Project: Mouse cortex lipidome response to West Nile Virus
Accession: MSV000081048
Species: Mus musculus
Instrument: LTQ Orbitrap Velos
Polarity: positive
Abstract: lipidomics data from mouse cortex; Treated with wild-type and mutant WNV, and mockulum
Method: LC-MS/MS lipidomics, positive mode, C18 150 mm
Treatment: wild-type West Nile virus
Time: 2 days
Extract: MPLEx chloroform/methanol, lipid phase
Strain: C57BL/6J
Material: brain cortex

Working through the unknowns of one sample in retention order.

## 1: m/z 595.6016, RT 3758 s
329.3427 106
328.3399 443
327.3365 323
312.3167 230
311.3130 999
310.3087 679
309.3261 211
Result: Best ion formula, uncertain: C38H77N2O2+. The selected precursor is its M+2 isotope peak.

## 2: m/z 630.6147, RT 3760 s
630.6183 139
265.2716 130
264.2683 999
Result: Ion C42H80NO2+, likely [M+H-H2O]+ of C42H81NO3; structure open.
Peak assignments: 264.2683 C18H34N+; 630.6183 precursor

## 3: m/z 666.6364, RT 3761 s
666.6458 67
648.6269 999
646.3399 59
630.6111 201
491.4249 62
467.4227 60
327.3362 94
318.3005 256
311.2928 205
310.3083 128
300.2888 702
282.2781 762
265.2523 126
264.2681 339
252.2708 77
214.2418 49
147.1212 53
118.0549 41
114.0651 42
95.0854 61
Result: A weak lead: Cer 42:1;O3, C42H83NO4, [M+H]+.
Peak assignments: 95.0854 C7H11+; 264.2681 C18H34N+; 265.2523 C18H33O+; 282.2781 C18H36NO+; 300.2888 C18H38NO2+; 311.2928 C20H39O2+; 318.3005 C18H40NO3+; 648.6269 C42H82NO3+ (loss of H2O); 666.6458 precursor

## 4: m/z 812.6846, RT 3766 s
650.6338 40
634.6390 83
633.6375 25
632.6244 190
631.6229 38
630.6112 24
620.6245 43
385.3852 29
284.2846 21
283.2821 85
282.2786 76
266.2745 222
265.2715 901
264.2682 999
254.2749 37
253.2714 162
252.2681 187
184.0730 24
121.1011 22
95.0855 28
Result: A weak lead: HexCer 42:2;O2, C48H91NO8, [M+H]+. The selected precursor is its M+2 isotope peak.

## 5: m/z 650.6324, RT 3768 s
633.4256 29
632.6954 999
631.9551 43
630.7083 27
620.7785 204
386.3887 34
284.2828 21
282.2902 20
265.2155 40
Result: Best ion formula, uncertain: C42H82NO3+. The selected precursor is its M+2 isotope peak.

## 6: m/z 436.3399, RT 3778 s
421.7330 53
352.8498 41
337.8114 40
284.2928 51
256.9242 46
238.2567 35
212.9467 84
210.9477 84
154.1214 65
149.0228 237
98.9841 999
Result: Best ion formula, uncertain: C26H46NO4+. This scan alone may not settle the call. Much of the strong signal is not assigned to this ion.

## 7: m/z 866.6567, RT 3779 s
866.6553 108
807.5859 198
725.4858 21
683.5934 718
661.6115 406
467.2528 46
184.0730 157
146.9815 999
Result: Probably PC 40:1, C48H94NO8P, as [M+Na]+. This scan alone may not settle the call.
Peak assignments: 146.9815 C2H5NaO4P+; 807.5859 C45H85NaO8P+ (loss of C3H9N); 866.6553 precursor

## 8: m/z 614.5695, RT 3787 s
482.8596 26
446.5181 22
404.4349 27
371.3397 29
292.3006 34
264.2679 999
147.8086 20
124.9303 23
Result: A weak lead: Cer 37:0;O4, C37H75NO5, [M+H]+.
Peak assignments: 264.2679 C18H34N+

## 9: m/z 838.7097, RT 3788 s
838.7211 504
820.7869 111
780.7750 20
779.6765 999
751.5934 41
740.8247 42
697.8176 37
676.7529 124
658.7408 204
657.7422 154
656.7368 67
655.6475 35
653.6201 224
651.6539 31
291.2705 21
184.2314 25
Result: Ion formula C50H96NO8+; adduct and structure open. This scan alone may not settle the call.
Peak assignments: 779.6765 C48H91O7+ (loss of C2H5NO); 838.7211 precursor

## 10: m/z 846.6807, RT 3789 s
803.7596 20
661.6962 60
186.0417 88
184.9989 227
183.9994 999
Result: A weak lead: PC 40:1, C48H94NO8P, [M+H]+. The selected precursor is its M+2 isotope peak.

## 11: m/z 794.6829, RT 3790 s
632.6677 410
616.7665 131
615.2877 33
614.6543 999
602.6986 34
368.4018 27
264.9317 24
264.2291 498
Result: Best ion formula, uncertain: C48H92NO7+.

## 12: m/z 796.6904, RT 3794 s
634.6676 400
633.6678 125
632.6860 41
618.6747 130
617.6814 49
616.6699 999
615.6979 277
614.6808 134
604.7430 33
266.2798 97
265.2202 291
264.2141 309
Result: Best ion formula, uncertain: C48H92NO7+. The selected precursor is its M+2 isotope peak.

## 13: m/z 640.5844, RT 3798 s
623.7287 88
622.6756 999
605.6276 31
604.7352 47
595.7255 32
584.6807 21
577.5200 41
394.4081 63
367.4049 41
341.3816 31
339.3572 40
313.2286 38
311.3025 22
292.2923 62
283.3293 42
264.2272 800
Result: Best ion formula, uncertain: C39H78NO5+. Much of the strong signal is not assigned to this ion.

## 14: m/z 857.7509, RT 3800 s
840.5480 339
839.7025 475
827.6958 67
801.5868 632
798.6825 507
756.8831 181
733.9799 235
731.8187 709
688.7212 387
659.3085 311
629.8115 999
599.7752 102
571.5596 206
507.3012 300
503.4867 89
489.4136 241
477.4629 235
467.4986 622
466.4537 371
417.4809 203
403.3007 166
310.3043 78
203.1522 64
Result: Best ion formula, uncertain: C50H101N2O8+. This scan alone may not settle the call.

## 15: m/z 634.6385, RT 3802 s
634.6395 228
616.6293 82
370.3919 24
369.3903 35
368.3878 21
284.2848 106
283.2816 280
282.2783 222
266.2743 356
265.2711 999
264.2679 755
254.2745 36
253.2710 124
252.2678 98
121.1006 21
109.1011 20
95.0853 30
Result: Best ion formula, uncertain: C42H82NO2+. The selected precursor is its M+2 isotope peak.

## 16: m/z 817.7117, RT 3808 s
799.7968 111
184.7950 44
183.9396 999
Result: Best ion formula, uncertain: C47H98N2O6P+. This scan alone may not settle the call. Much of the strong signal is not assigned to this ion.
